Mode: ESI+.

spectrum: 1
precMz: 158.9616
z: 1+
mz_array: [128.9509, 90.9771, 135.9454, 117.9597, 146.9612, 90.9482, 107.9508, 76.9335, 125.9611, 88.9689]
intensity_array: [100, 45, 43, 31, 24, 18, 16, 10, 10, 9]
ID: Likely inorganic or metal-containing ion. Observed at 363 s.

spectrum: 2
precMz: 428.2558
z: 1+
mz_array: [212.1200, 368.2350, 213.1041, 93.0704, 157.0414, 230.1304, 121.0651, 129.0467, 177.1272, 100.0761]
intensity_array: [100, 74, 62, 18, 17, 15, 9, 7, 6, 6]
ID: Precursor loses C2H4O2 to 368.2350. Candidate ion formulas, none certain: C22H39NO5P+ (score 0.79, explains 100%). The first would be C22H38NO5P as [M+H]+. Under C22H39NO5P+: fragments: 368.2350 C20H35NO3P+, 177.1272 C12H17O+, 121.0651 C8H9O+, 100.0761 C5H10NO+, 93.0704 C7H9+. Observed at 391 s.

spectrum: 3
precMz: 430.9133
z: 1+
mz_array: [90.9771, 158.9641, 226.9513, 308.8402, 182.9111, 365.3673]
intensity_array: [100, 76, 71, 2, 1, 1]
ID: Likely salt cluster ion: C6H6O12Na7+. Observed at 448 s.

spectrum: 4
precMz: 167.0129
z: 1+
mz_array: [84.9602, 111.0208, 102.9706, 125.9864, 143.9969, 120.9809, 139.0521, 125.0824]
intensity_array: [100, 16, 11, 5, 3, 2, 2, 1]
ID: Likely inorganic or metal-containing ion. Observed at 440 s.

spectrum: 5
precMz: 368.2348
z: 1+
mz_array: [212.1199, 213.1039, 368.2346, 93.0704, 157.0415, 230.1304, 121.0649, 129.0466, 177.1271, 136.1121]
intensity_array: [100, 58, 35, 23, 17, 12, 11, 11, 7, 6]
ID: Fragments with one fitting formula: 136.1121 C9H14N+, 93.0704 C7H9+. Candidate ion formulas, none certain: C20H35NO3P+ (score 0.39, explains 100%). Observed at 393 s.

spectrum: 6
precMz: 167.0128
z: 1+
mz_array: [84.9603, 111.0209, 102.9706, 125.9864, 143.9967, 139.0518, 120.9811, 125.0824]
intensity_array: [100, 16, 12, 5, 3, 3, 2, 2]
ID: Likely inorganic or metal-containing ion. Observed at 445 s.

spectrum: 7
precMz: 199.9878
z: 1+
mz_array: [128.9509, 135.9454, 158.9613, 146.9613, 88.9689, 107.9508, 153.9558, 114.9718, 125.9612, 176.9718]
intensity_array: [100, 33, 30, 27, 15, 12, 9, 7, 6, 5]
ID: Likely inorganic or metal-containing ion. Observed at 322 s.

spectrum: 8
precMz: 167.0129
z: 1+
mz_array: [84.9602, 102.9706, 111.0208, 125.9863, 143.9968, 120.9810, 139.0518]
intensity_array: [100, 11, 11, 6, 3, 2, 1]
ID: Likely inorganic or metal-containing ion. Observed at 398 s.

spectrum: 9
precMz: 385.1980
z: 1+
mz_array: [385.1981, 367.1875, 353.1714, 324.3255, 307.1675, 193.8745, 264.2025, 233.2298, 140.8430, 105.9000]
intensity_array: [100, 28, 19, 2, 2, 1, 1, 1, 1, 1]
annotation: ["C21H30NaO5+ (precursor)", "C21H28NaO4+ (H2O lost)", null, null, "C19H24NaO2+ (C2H6O3 lost)", null, null, null, null, null]
ID: Tentative composition C21H30NaO5+. This scan alone may not settle the call. Observed at 326 s.

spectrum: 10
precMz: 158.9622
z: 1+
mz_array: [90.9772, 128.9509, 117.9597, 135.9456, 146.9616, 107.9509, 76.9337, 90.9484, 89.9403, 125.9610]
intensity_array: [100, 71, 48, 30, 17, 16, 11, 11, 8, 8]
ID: Likely inorganic or metal-containing ion. Observed at 423 s.

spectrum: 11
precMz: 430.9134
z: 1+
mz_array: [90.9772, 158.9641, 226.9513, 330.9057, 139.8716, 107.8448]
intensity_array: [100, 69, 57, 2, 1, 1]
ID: Likely salt cluster ion: C6H6O12Na7+. Observed at 425 s.

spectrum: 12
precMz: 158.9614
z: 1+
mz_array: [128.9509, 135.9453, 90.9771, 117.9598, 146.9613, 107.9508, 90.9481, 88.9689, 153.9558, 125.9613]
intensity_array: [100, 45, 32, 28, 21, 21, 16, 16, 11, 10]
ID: Likely inorganic or metal-containing ion. Observed at 339 s.

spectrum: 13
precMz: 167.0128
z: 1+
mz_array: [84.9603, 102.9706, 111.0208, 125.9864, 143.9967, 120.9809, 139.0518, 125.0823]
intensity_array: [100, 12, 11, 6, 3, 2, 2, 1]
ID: Likely inorganic or metal-containing ion. Observed at 414 s.

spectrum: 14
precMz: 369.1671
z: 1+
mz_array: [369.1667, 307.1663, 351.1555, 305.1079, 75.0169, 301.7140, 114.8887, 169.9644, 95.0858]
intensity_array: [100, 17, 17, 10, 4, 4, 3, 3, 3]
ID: Tentative composition C20H26NaO5+. Observed at 326 s.

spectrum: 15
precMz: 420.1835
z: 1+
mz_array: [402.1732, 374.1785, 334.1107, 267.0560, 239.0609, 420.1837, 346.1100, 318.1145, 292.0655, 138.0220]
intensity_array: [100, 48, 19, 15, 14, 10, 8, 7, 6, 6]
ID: Precursor loses H2O to 402.1732, CH2O2 to 374.1785. Candidate ion formulas, none certain: C22H30NO5S+ (score 0.69, explains 91%); C24H27N3O2P+ (score 0.16, explains 100%). The first would be C22H29NO5S as [M+H]+. Under C22H30NO5S+: assigned ions: 402.1732 C22H28NO4S+, 374.1785 C21H28NO3S+, 346.1100 C18H20NO4S+, 334.1107 C17H20NO4S+, 292.0655 C14H14NO4S+, 138.0220 C3H8NO3S+. Observed at 342 s.

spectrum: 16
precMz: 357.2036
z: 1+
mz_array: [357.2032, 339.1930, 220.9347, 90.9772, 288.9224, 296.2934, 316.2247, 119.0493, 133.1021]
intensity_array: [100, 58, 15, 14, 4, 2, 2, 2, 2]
annotation: ["C20H30NaO4+ (precursor)", "C20H28NaO3+ (H2O lost)", null, null, null, null, null, null, null]
ID: Tentative composition C20H30NaO4+. Observed at 337 s.

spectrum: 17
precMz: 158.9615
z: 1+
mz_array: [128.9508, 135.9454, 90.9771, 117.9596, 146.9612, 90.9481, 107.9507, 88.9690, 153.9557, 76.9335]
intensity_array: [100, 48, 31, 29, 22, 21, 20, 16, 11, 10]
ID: Likely inorganic or metal-containing ion. Observed at 334 s.

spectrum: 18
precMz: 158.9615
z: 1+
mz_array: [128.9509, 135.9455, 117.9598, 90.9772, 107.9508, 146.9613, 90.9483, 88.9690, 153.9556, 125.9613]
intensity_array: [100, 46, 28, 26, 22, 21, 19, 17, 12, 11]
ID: Likely inorganic or metal-containing ion. Observed at 324 s.

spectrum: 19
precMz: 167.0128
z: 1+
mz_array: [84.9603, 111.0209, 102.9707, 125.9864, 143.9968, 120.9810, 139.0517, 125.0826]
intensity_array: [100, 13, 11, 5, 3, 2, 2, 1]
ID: Likely inorganic or metal-containing ion. Observed at 420 s.

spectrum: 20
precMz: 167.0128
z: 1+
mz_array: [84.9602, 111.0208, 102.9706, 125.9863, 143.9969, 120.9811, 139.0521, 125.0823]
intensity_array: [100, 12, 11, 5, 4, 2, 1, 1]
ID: Likely inorganic or metal-containing ion. Observed at 409 s.

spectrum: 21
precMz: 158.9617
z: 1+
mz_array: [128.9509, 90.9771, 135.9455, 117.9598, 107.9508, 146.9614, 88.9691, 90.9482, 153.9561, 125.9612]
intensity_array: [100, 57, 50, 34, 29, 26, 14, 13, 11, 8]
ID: Likely inorganic or metal-containing ion. Observed at 375 s.

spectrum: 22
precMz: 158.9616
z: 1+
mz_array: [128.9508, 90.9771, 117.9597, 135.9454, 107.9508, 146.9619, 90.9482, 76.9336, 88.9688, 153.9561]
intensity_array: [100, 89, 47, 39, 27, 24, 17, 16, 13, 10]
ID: Likely inorganic or metal-containing ion. Observed at 394 s.

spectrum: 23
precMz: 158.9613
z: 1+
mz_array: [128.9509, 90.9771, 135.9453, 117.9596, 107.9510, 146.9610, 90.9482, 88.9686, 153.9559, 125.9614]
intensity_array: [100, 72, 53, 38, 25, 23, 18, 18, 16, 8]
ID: Likely inorganic or metal-containing ion. Observed at 386 s.

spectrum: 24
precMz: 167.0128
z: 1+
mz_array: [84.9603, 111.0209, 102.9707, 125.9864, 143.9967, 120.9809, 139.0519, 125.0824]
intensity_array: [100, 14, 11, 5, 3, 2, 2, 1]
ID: Likely inorganic or metal-containing ion. Observed at 430 s.

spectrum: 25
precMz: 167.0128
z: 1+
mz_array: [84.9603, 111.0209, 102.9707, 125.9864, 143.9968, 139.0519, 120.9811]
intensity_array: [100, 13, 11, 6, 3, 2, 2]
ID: Likely inorganic or metal-containing ion. Observed at 425 s.

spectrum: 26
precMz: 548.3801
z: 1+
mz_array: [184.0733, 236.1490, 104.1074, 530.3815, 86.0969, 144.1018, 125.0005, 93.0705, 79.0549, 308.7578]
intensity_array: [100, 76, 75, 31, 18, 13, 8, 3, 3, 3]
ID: Fragments with one fitting formula: 104.1074 C5H14NO+, 86.0969 C5H12N+. Commonly read as 104.1074 (choline), though other structures fit. Observed at 374 s.

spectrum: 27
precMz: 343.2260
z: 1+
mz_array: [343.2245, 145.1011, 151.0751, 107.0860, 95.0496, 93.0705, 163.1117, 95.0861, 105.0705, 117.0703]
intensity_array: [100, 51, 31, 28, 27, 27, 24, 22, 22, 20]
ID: Candidate ion formulas, none certain: C22H31O3+ (score 0.89, explains 100%). Under C22H31O3+: peaks explained: 163.1117 C11H15O+, 151.0751 C9H11O2+, 145.1011 C11H13+, 117.0703 C9H9+, 107.0860 C8H11+, 105.0705 C8H9+, 95.0861 C7H11+, 95.0496 C6H7O+, 93.0705 C7H9+. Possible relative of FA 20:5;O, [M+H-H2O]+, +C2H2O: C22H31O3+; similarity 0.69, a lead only. Observed at 340 s.

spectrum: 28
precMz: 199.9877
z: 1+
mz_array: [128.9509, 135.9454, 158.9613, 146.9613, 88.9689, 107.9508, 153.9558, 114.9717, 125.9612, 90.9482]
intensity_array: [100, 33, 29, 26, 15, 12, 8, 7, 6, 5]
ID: Likely inorganic or metal-containing ion. Observed at 338 s.

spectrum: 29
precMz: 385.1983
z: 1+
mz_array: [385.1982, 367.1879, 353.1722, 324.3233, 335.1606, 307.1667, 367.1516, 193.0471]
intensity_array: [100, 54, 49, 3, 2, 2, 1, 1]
annotation: ["C21H30NaO5+ (precursor)", "C21H28NaO4+ (H2O lost)", "C20H26NaO4+ (CH4O lost)", null, null, null, null, null]
ID: Tentative composition C21H30NaO5+. This scan alone may not settle the call. Observed at 321 s.

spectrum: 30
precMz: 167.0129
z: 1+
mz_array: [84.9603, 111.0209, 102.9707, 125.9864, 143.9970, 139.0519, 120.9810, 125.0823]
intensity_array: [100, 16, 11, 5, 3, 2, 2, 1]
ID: Likely inorganic or metal-containing ion. Observed at 435 s.

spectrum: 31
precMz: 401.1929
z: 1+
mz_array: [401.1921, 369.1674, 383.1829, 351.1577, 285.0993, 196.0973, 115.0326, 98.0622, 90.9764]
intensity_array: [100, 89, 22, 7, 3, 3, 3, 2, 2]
annotation: ["C21H30NaO6+ (precursor)", "C20H26NaO5+ (CH4O lost)", "C21H28NaO5+ (H2O lost)", null, null, null, null, null, null]
ID: Tentative composition C21H30NaO6+. Another ion of the same compound would help confirm this. Observed at 331 s.

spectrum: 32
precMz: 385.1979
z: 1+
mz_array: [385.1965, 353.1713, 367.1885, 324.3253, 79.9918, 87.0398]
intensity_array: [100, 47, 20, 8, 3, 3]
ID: Precursor loses H2O to 367.1885. Candidate ion formulas, none certain: C18H29N2O7+ (score 0.30, explains 64%). Observed at 333 s.

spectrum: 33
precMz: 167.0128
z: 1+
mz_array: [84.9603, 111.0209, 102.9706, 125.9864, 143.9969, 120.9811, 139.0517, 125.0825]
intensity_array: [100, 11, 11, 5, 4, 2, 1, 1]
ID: Likely inorganic or metal-containing ion. Observed at 403 s.

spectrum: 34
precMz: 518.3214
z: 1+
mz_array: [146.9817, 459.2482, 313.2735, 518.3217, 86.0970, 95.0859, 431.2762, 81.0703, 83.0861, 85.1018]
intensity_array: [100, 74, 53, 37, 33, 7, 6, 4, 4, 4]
annotation: ["C2H5NaO4P+", "C21H41NaO7P+ (C3H9N lost)", "C19H37O3+", "C24H50NNaO7P+ (precursor)", "C5H12N+", "C7H11+", null, "C6H9+", null, null]
ID: Likely the lipid LPC 16:0 (C24H50NO7P, [M+Na]+). Observed at 340 s.

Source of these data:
Sample origin: Stachytarpheta cayennensis
Acquired on: Q Exactive
Run details: method: C18 reverse phase, positive mode, Q Exactive; material: plant; extract: methanol-water (4:1); latitude and longitude as deposited: 21.64 N, 158.07 W
Dataset: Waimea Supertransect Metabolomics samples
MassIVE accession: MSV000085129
